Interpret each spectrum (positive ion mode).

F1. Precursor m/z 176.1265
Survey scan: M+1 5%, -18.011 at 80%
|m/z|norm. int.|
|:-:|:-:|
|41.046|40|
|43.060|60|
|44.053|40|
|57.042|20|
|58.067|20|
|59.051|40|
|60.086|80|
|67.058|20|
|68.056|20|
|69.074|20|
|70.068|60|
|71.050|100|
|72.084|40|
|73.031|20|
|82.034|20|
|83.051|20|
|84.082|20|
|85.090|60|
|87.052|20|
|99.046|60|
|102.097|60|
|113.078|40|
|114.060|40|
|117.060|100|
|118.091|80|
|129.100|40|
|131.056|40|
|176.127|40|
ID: Best ion formula, uncertain: C8H18NO3+. Another ion of the same compound would help confirm this. Some main peaks are unassigned, so the spectrum may be mixed. RT = 320 s

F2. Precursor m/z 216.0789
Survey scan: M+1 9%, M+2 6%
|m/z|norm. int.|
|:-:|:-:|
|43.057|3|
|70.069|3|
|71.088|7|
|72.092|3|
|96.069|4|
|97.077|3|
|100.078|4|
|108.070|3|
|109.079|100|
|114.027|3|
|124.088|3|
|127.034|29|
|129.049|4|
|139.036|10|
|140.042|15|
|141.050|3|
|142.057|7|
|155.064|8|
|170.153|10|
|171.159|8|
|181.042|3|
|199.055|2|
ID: Ion C8H14N3O2S+, likely [M+H]+ of C8H13N3O2S; structure open. Some main peaks are unassigned, so the spectrum may be mixed. RT = 322 s

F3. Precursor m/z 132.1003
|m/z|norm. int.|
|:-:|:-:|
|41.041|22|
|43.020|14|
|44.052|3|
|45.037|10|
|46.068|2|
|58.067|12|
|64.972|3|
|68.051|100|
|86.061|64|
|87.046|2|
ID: Ion C6H14NO2+, likely [M+H]+ of C6H13NO2; structure open. Confidence 0.70. RT = 324 s.
Annotated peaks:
- 86.061 C4H8NO+
- 68.051 C4H6N+
- 58.067 C3H8N+
- 43.020 C2H3O+

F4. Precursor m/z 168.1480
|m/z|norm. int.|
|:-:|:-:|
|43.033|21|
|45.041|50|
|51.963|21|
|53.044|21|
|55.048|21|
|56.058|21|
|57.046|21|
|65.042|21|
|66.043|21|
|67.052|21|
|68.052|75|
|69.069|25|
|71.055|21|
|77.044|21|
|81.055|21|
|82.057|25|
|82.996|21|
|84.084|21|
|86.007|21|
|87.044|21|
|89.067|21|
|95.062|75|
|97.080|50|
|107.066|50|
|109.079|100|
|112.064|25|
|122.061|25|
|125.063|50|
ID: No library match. Formula: undetermined. By mass alone: 69.069 C5H9+. RT = 319 s

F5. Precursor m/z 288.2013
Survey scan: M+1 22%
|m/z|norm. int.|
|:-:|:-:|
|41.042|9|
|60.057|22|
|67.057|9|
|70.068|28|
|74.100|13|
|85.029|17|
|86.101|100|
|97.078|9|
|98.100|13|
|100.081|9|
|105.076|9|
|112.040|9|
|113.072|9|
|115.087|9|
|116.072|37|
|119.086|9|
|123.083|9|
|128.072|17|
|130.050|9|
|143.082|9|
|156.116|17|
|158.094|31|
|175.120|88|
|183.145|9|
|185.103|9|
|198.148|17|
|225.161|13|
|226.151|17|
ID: Composition C12H26N5O3+; not identified further. Class: Carboxylic acids and derivatives. Confidence 0.92. RT = 318 s.
Annotated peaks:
- 185.103 C7H13N4O2+
- 175.120 C6H15N4O2+
- 158.094 C6H12N3O2+
- 143.082 C6H11N2O2+
- 130.050 C5H8NO3+
- 128.072 C6H10NO2+
- 119.086 C9H11+
- 116.072 C5H10NO2+
- 115.087 C5H11N2O+
- 113.072 C5H9N2O+
- 112.040 C5H6NO2+
- 97.078 C5H9N2+
- 85.029 C4H5O2+

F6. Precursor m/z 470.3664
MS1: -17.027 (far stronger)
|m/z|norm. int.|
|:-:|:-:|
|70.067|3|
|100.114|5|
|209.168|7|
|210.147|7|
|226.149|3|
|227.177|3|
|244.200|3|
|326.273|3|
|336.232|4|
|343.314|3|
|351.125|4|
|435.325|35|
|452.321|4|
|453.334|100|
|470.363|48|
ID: Composition C24H48N5O4+; not identified further. This scan alone may not settle the call. RT = 320 s

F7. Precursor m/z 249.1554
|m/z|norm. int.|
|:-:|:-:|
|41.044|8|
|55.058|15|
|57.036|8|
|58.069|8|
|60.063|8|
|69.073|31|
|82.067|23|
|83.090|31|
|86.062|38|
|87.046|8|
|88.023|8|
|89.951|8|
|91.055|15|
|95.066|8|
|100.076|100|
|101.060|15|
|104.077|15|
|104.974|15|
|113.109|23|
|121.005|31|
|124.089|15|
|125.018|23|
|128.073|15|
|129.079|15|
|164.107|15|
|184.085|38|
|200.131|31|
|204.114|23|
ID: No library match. Formula: undetermined. By mass alone: 113.109 C6H13N2+, 86.062 C4H8NO+, 82.067 C5H8N+. RT = 320 s

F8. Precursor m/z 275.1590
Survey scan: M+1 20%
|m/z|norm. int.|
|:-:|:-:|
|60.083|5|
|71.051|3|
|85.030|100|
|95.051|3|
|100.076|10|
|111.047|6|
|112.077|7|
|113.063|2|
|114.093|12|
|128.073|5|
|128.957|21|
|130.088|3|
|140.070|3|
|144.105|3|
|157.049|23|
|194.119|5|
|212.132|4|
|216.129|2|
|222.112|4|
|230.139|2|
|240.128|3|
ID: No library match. Ranked ion formulas (unconfirmed): C12H23N2O5+ (score 0.72, explains 55%). The first would be C12H22N2O5 as [M+H]+. Assuming C12H23N2O5+: main product ions: 194.119 C11H16NO2+, 114.093 C6H12NO+, 112.077 C6H10NO+, 100.076 C5H10NO+, 85.030 C4H5O2+. RT = 327 s

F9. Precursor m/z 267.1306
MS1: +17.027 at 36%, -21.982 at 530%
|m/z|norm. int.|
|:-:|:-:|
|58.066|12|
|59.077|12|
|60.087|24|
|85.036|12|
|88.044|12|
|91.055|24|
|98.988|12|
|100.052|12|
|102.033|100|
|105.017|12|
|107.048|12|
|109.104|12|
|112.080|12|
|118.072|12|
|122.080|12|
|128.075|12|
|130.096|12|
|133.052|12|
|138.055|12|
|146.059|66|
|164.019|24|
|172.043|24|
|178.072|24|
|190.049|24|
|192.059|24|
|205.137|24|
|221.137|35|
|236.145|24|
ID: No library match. Formula: undetermined. By mass alone: 58.066 C3H8N+. RT = 323 s

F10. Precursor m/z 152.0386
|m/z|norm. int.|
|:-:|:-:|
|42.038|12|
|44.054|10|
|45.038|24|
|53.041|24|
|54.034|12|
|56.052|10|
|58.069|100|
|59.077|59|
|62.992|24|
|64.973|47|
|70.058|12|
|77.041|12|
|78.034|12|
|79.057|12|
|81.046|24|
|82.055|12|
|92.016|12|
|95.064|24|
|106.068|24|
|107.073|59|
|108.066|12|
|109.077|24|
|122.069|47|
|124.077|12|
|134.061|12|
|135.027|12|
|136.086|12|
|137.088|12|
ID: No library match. Formula: undetermined. RT = 323 s

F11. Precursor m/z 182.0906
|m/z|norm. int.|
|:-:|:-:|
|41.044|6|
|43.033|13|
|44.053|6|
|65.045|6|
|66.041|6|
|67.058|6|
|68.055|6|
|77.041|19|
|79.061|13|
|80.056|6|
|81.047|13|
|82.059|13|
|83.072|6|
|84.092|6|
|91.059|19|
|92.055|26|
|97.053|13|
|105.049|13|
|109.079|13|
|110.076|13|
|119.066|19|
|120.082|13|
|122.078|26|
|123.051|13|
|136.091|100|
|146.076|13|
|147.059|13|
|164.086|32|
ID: Best ion formula, uncertain: C8H12N3O2+. This spectrum alone may not be enough to confirm it. Some main peaks are unassigned, so the spectrum may be mixed. RT = 322 s

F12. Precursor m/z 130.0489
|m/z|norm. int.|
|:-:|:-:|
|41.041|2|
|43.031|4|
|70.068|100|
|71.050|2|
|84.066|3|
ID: Best ion formula, uncertain: C5H8NO3+. Some main peaks are unassigned, so the spectrum may be mixed. RT = 319 s

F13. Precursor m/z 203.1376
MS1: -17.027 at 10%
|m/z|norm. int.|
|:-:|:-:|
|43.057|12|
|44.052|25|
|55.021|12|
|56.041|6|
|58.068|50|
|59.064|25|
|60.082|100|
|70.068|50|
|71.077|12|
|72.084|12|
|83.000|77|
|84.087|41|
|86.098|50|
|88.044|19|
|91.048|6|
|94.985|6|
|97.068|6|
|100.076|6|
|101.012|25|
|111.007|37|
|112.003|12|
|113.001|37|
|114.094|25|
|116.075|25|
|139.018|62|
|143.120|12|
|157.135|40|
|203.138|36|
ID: Best ion formula, uncertain: C9H19N2O3+. Another ion of the same compound would help confirm this. Some main peaks are unassigned, so the spectrum may be mixed. RT = 324 s

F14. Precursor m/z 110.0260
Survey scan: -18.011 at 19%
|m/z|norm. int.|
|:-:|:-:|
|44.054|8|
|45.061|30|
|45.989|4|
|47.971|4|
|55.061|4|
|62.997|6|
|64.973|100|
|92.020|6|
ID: Composition C2H8NO2S+; not identified further. Some main peaks are unassigned, so the spectrum may be mixed. RT = 323 s

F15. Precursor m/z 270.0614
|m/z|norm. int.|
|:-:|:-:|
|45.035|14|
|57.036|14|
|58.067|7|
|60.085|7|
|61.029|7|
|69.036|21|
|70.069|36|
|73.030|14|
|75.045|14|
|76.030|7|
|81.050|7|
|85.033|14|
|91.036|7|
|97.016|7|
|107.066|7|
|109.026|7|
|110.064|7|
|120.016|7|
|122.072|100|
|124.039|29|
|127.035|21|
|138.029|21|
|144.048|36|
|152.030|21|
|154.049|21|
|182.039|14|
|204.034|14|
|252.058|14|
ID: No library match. Formula: undetermined. By mass alone: 75.045 C3H7O2+, 73.030 C3H5O2+, 61.029 C2H5O2+, 58.067 C3H8N+, 45.035 C2H5O+. RT = 327 s

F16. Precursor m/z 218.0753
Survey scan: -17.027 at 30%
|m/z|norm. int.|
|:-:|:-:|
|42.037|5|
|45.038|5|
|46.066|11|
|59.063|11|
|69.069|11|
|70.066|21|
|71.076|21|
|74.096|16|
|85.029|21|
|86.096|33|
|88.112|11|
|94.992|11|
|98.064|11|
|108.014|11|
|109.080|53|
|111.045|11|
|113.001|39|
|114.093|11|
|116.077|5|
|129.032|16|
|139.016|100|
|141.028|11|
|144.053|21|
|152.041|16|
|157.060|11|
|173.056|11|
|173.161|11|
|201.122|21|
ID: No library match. Formula: undetermined. Losses from the precursor: CH3NO to 173.056. RT = 323 s

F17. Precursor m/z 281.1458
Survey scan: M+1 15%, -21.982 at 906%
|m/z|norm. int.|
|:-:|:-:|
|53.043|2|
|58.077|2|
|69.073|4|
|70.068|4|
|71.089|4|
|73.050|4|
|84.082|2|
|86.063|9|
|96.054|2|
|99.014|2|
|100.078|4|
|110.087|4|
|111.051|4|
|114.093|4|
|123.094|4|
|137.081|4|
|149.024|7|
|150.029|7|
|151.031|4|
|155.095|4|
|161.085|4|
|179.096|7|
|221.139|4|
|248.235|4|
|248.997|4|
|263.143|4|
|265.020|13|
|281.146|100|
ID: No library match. Formula: undetermined. By mass alone: 123.094 C7H11N2+, 100.078 C5H10NO+, 84.082 C5H10N+. RT = 322 s

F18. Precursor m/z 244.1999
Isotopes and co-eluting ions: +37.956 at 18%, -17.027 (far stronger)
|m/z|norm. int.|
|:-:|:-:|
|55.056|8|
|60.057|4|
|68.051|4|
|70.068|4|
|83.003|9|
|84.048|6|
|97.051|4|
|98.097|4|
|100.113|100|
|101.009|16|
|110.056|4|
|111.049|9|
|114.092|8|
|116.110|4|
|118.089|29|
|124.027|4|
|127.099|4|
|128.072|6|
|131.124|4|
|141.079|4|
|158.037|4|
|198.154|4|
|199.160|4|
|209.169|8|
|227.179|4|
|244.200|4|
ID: Best ion formula, uncertain: C12H26N3O2+. Another ion of the same compound would help confirm this. Confidence 0.86. RT = 318 s.
Annotated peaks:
- 128.072 C6H10NO2+
- 118.089 C5H12NO2+
- 114.092 C6H12NO+
- 100.113 C6H14N+

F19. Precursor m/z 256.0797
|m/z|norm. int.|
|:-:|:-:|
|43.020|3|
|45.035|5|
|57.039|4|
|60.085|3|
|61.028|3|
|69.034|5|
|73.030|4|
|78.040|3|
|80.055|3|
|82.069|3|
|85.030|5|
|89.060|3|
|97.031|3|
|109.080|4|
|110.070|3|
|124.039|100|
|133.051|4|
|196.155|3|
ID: Best ion formula, uncertain: C11H14NO6+. Confidence 0.68. RT = 319 s.
Structure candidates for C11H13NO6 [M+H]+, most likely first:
- ribosylnicotinic acid, O=C([O-])c1ccc[n+](C2OC(CO)C(O)C2O)c1 (47%)
- O=C([O-])c1ccc[n+](C2OCC(O)C(O)C2O)c1 (4%)
- O=Cc1ccc(=O)n(C2OC(CO)C(O)C2O)c1 (3%)
- other (46%)
Annotated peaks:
- 133.051 C5H9O4+
- 124.039 C6H6NO2+
- 85.030 C4H5O2+
- 73.030 C3H5O2+
- 69.034 C4H5O+

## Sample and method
Sample origin: Haliotis discus hannai
MS platform: ABI Sciex 5600 TripleTOF
Study design: Juvenile Pacific abalone were acclimated at 10 °C or 30 °C for 62 days, then exposed to acute 31 °C heat stress. Hepatopancreas metabolomes were compared before and after heat exposure to study metabolic adaptation to heat.
Run details: method: positive ion mode, HILIC; acclimation: 30 °C for 62 days; material: hepatopancreas; treatment: 31 °C acute heat for 3 hours; chromatography: HILIC; Acquity UPLC BEH Amide (100 x 2.1mm, 1.7µm)
Title: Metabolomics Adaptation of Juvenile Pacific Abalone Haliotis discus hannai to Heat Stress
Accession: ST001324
